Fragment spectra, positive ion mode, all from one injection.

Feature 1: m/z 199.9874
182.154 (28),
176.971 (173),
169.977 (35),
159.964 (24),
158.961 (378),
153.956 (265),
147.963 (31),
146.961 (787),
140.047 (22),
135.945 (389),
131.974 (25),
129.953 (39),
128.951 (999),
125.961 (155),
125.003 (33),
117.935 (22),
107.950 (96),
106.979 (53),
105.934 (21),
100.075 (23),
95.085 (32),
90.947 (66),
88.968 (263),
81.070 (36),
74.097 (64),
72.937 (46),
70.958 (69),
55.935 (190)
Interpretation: Reads as inorganic or metal-containing ion. Retention time: 3.2 min.

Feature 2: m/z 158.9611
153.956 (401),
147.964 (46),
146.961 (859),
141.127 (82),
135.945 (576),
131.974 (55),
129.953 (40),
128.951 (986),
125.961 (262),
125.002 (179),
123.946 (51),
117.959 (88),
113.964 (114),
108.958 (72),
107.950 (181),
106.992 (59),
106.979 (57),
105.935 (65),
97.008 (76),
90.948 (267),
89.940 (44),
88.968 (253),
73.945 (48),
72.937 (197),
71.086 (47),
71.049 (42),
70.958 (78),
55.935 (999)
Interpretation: Reads as inorganic or metal-containing ion. Retention time: 3.2 min.

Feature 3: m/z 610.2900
447.346 (57),
377.174 (64),
348.167 (47),
347.164 (160),
323.163 (77) [C21H23O3+],
307.168 (50) [C21H23O2+],
306.156 (42),
305.152 (185) [C21H21O2+],
299.163 (87) [C19H23O3+],
283.168 (105) [C19H23O2+],
282.156 (229),
281.153 (999) [C19H21O2+],
249.094 (43),
235.075 (89) [C16H11O2+],
225.091 (95) [C15H13O2+],
212.078 (46),
211.075 (347) [C14H11O2+],
197.060 (77) [C13H9O2+],
189.127 (43) [C13H17O+],
150.076 (64) [C5H12NO4+],
145.051 (42),
133.049 (211) [C5H9O4+],
115.039 (326) [C5H7O3+],
107.049 (170) [C7H7O+],
97.028 (204) [C5H5O2+],
87.044 (128) [C4H7O2+],
85.028 (100) [C4H5O2+],
69.034 (116) [C4H5O+]
Interpretation: [M+NH4]+ of C30H40O12; a weak lead is Aceroside III, OCC1(O)COC(OCC2OC(OC3CCCCc4ccc(O)c(c4)Oc4ccc(cc4)CC3)C(O)C(O)C2O)C1O or something close to it. Retention time: 3.2 min.
Possible structures for C30H40O12 [M+NH4]+ (probability): Aceroside III, OCC1(O)COC(OCC2OC(OC3CCCCc4ccc(O)c(c4)Oc4ccc(cc4)CC3)C(O)C(O)C2O)C1O 34%; OCC1(O)COC(OCC2OC(OC3CCCCc4ccc(O)c(c4)Oc4cccc(c4)CC3)C(O)C(O)C2O)C1O 13%; other 53%

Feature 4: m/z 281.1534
281.153 (525) [C19H21O2+ precursor],
263.145 (36),
239.106 (107) [C16H15O2+ loss of C3H6],
226.094 (57),
225.091 (312) [C15H13O2+ loss of C4H8],
221.117 (32),
213.092 (57) [C14H13O2+ loss of C5H8],
212.079 (193),
211.075 (999) [C14H11O2+ loss of C5H10],
207.081 (27),
199.075 (123) [C13H11O2+ loss of C6H10],
198.063 (43),
197.060 (262) [C13H9O2+ loss of C6H12],
195.081 (25),
193.065 (26),
183.080 (50) [C13H11O+ loss of C6H10O],
165.069 (20),
147.080 (26),
133.065 (27),
109.065 (26),
107.085 (21),
107.049 (159) [C7H7O+],
95.085 (30),
95.049 (30),
81.070 (29),
55.055 (22)
Interpretation: C19H21O2+; most likely C19H20O2 as [M+H]+. No structure assigned. Retention time: 3.2 min.
Possible structures for C19H20O2 [M+H]+ (probability): Oc1ccc2cc1-c1cc(ccc1O)CCCC=CCC2 (in silico) 7%; Oc1ccc2cc1Oc1ccc(cc1)CCCC=CCC2 4%; other 89%

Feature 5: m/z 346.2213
313.164 (318),
311.189 (498),
293.215 (307),
283.111 (273),
275.204 (288),
225.112 (518),
189.114 (310),
174.102 (806),
169.086 (368) [C9H13O3+],
151.075 (905) [C9H11O2+],
143.070 (409) [C7H11O3+],
141.091 (367) [C8H13O2+],
135.081 (269) [C9H11O+],
125.097 (487),
125.060 (999) [C7H9O2+],
123.080 (547),
109.065 (270) [C7H9O+],
107.086 (367) [C8H11+],
105.070 (332) [C8H9+],
99.044 (392) [C5H7O2+],
97.065 (418) [C6H9O+],
95.085 (500) [C7H11+],
93.070 (269) [C7H9+],
83.049 (450) [C5H7O+],
81.070 (444) [C6H9+],
79.055 (271) [C6H7+],
59.049 (851) [C3H7O+],
55.055 (406) [C4H7+]
Interpretation: Best ion formula, uncertain: C17H32NO6+. The call may need more than this one scan. Retention time: 3.2 min.

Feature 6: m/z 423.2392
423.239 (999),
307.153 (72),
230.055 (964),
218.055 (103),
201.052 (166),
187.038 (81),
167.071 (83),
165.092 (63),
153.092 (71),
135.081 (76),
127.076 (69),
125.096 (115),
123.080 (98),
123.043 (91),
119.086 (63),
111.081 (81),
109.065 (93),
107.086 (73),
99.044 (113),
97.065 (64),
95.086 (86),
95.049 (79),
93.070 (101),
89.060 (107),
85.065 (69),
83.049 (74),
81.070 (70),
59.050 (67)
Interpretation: Best ion formula, uncertain: C19H36NO9+. The selected precursor is its M+1 isotope peak. Retention time: 3.2 min.

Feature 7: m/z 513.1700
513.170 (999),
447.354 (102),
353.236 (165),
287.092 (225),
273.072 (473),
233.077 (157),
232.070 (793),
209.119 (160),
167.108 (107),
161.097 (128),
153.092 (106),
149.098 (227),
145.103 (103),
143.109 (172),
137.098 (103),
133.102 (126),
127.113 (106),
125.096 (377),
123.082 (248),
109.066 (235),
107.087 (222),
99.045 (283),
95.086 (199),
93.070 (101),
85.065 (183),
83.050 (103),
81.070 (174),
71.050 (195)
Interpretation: Reads as metal adduct ion. Retention time: 3.3 min.

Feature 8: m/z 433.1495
226.084 (435),
225.076 (254) [C11H13O5+],
209.117 (324) [C12H17O3+],
209.080 (405) [C11H13O4+],
208.072 (895),
207.065 (944) [C11H11O4+],
181.049 (999) [C9H9O4+],
180.078 (214),
179.072 (231),
177.054 (215) [C10H9O3+],
167.070 (517) [C9H11O3+],
165.054 (276) [C9H9O3+],
155.072 (175),
153.056 (195),
151.077 (185),
149.061 (169) [C9H9O2+],
137.062 (203),
125.096 (249),
123.080 (205),
121.066 (180) [C8H9O+],
109.065 (243) [C7H9O+],
107.086 (176) [C8H11+],
99.044 (278) [C5H7O2+],
95.086 (178) [C7H11+],
95.050 (182) [C6H7O+],
91.055 (166) [C7H7+],
83.050 (175) [C5H7O+],
59.050 (166) [C3H7O+]
Interpretation: C22H25O9+; most likely C22H24O9 as [M+H]+. No structure assigned. Retention time: 3.3 min.
Possible structures for C22H24O9 [M+H]+ (probability): COc1cc(C(C)=O)ccc1OC(CO)C(=O)c1cc(OC)c(OC(C)=O)c(OC)c1 12%; COc1cc(C(=O)C(CO)Oc2c(OC)cc(C=CC=O)cc2OC)cc(OC)c1O (in silico) 11%; other 77%

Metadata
Species: Homo sapiens
Instrument: Q Exactive
Preparation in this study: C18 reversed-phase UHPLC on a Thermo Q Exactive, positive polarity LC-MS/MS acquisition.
Sample metadata: method: C18 RP-UHPLC, positive mode, Q Exactive; material: feces
Title: ONR HumanStudy
